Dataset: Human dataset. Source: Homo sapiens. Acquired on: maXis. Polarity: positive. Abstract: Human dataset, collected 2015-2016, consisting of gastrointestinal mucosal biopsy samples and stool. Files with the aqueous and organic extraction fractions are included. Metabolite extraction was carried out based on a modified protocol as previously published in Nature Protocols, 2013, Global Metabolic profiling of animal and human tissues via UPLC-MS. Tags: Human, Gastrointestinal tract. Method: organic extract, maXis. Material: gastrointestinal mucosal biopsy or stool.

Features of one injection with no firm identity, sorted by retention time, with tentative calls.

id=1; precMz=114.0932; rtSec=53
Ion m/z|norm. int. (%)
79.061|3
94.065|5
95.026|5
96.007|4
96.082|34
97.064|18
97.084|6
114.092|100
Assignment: Ion C6H12NO+, likely [M+H]+ of C6H11NO; structure open.
Assigned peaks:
- 114.092: precursor
- 97.064: C6H9O+ loss of NH3
- 96.082: C6H10N+ loss of H2O

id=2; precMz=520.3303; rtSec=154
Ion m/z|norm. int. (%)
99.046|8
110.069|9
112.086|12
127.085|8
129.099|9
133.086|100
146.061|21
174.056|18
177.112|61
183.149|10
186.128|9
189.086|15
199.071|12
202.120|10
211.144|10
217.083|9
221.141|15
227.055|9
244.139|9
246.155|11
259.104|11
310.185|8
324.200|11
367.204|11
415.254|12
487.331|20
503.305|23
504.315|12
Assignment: Likely undecaethylene glycol, OCCOCCOCCOCCOCCOCCOCCOCCOCCOCCOCCO (C22H46O12, [M+NH4]+). This scan alone may not settle the call.
Candidates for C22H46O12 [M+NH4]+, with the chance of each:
- 73% undecaethylene glycol, OCCOCCOCCOCCOCCOCCOCCOCCOCCOCCOCCO
- 27% other
Assigned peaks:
- 503.305: C22H47O12+ loss of NH3
- 415.254: C18H39O10+ from *OCCOCCOCCOCCOCCOCCOCCOCCOCCO
- 227.055: C10H11O6+
- 186.128: C13H16N+
- 177.112: C8H17O4+ from *CCOCCOCCOCCO
- 174.056: C10H8NO2+
- 133.086: C6H13O3+ from *CCOCCOCCO

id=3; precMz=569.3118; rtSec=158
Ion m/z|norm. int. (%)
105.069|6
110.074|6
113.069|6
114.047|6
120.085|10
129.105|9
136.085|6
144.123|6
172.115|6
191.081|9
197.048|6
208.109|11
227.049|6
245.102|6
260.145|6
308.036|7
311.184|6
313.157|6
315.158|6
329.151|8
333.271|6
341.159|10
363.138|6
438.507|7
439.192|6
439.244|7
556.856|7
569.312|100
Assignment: Best ion formula, uncertain: C24H50NaO13+. This ion alone may not settle the call.

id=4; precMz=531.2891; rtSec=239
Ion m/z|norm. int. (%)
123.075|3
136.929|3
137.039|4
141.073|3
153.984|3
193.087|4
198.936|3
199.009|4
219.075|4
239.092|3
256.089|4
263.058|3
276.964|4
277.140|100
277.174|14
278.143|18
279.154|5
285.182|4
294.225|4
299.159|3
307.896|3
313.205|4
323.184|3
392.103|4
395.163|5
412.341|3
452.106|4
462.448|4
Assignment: Composition C28H44NaO8+; not identified further. This scan alone may not settle the call.
Assigned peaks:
- 279.154: C14H24NaO4+
- 277.140: C14H22NaO4+

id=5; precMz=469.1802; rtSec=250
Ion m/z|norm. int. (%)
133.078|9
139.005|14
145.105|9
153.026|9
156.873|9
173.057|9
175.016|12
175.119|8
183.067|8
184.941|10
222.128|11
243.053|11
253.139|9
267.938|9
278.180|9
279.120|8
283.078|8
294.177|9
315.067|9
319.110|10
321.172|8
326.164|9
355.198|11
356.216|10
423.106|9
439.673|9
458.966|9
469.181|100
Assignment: Best ion formula, uncertain: C24H30NaO8+. This scan alone may not settle the call.

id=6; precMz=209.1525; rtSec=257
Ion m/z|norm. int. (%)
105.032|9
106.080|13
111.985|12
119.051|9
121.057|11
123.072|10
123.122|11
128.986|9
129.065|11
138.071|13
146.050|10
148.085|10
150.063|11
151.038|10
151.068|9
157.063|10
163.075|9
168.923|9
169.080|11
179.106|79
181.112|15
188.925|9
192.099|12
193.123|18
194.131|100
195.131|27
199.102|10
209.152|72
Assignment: Best ion formula, uncertain: C13H21O2+.
Assigned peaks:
- 209.152: precursor
- 193.123: C12H17O2+ loss of CH4
- 179.106: C11H15O2+ loss of C2H6

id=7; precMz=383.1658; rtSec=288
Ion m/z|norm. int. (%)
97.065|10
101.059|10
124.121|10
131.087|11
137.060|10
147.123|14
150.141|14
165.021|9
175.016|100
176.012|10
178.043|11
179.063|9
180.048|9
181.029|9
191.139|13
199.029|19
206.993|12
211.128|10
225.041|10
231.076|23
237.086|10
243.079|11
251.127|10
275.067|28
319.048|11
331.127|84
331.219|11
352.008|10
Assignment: Low-mass fragments fit 147.123 C5H15N4O+, 97.065 C6H9O+.

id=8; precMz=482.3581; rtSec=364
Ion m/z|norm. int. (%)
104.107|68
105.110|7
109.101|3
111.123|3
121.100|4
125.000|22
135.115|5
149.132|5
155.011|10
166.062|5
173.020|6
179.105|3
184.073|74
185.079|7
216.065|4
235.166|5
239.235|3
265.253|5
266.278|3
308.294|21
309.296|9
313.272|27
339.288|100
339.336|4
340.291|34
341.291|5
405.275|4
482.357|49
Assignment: Probably LPC O-16:0, C24H52NO6P, as [M+H]+.
Assigned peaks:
- 482.357: precursor
- 339.288: C21H39O3+ loss of C3H14NO3P
- 313.272: C19H37O3+ loss of C5H16NO3P
- 265.253: C18H33O+
- 184.073: C5H15NO4P+
- 173.020: C3H10O6P+
- 166.062: C5H13NO3P+
- 155.011: C3H8O5P+
- 149.132: C11H17+
- 135.115: C10H15+
- 125.000: C2H6O4P+
- 121.100: C9H13+
- 104.107: C5H14NO+

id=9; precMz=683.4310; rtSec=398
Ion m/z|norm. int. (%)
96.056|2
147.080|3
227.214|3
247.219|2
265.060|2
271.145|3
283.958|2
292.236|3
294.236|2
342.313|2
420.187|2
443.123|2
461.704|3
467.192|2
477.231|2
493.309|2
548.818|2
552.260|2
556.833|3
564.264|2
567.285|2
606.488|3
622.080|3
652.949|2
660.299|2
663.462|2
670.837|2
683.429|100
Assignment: Composition C35H64NaO11+; not identified further. This ion alone may not settle the call.

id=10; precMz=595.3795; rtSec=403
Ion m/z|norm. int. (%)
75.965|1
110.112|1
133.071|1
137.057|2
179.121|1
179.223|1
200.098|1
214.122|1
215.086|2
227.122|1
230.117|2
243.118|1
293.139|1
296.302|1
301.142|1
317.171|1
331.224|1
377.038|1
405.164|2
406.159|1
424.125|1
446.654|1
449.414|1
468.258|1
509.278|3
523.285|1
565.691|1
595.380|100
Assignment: Best ion formula, uncertain: C31H56NaO9+. This ion alone may not settle the call.

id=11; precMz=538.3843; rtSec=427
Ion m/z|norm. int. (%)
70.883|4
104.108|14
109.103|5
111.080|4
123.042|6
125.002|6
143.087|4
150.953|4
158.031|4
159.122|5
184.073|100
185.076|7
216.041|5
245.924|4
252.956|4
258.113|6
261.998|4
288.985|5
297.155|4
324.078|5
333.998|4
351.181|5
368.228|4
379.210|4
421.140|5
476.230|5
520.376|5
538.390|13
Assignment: Ion C27H57NO7P+, likely [M+H]+ of C27H56NO7P; structure open.
Assigned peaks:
- 538.390: precursor
- 520.376: C27H55NO6P+ loss of H2O
- 216.041: C8H11NO4P+
- 184.073: C5H15NO4P+
- 111.080: C7H11O+

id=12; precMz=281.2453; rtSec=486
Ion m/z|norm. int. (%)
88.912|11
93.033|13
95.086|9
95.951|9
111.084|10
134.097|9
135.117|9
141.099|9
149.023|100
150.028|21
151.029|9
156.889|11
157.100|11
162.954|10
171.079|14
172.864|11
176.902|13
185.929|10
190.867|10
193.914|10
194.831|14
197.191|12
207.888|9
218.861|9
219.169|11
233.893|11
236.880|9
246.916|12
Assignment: Low-mass fragments fit 135.117 C10H15+.

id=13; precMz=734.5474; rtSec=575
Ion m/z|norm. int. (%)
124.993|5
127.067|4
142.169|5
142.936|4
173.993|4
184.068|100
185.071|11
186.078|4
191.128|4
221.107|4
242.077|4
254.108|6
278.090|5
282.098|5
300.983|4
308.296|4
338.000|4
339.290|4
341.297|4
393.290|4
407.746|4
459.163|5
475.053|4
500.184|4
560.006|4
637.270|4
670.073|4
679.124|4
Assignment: Best ion formula, uncertain: C43H77NO6P+. Some main peaks are unassigned, so the spectrum may be mixed.

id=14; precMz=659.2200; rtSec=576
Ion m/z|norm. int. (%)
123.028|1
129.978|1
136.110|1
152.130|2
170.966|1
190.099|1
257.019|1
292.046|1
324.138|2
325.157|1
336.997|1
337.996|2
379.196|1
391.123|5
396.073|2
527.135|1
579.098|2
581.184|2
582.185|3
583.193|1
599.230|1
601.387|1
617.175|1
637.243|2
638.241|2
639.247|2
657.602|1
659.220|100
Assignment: Precursor loses C3H6 to 617.175.

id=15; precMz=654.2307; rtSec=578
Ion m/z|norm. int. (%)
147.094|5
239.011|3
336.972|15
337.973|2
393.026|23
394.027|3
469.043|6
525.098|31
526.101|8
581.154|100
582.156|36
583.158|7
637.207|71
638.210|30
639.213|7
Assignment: Tentative formulas, best first: C29H37FN3O13+, score 0.15. Precursor loses NH3 to 637.207.

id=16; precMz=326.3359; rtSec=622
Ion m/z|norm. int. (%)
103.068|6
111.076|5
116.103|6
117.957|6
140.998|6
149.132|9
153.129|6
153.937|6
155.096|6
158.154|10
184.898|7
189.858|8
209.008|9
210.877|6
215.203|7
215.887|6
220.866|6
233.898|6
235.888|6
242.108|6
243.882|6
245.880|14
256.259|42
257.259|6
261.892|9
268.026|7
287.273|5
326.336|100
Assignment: Unassigned.

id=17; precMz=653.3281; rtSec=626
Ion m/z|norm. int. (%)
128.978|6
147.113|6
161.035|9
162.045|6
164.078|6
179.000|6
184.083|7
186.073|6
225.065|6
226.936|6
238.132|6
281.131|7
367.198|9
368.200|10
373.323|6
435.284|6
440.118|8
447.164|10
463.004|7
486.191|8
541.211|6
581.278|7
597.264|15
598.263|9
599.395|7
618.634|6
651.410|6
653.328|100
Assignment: Ion C33H50N4NaO6S+, likely [M+Na]+ of C33H50N4O6S; structure open. This scan alone may not settle the call.
Candidates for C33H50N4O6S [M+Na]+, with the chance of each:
- 33% Remikiren, CC(C)(C)S(=O)(=O)CC(Cc1ccccc1)C(=O)NC(Cc1cnc[nH]1)C(=O)NC(CC1CCCCC1)C(O)C(O)C1CC1
- 67% other
Assigned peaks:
- 653.328: precursor
- 541.211: C25H34N4NaO6S+ loss of C8H16
- 226.936: C4N2NaO6S+
- 186.073: C6H13NNaO4+
- 184.083: C9H11N3Na+
- 164.078: C6H11N3NaO+
- 128.978: C2H2NaO5+

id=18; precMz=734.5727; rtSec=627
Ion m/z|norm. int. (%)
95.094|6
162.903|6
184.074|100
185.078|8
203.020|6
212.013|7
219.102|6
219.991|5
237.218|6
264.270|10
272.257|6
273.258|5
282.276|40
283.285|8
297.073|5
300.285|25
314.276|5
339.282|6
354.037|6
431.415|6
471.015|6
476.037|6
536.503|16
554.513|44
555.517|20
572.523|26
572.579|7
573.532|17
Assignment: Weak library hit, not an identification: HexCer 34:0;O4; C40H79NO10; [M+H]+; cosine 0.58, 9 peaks. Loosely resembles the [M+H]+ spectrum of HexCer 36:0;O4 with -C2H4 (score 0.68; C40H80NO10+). Precursor loses C6H10O5 to 572.523, C6H12O6 to 554.513.

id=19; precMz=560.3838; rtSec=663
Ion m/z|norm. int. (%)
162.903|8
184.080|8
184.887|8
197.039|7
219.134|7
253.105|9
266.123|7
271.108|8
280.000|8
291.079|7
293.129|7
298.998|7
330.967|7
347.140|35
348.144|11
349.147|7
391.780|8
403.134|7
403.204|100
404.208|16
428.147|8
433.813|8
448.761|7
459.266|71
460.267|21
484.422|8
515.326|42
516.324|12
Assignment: Tentative formulas, best first: C35H50N3O3+, score 0.08. Precursor loses C2H7N to 515.326.
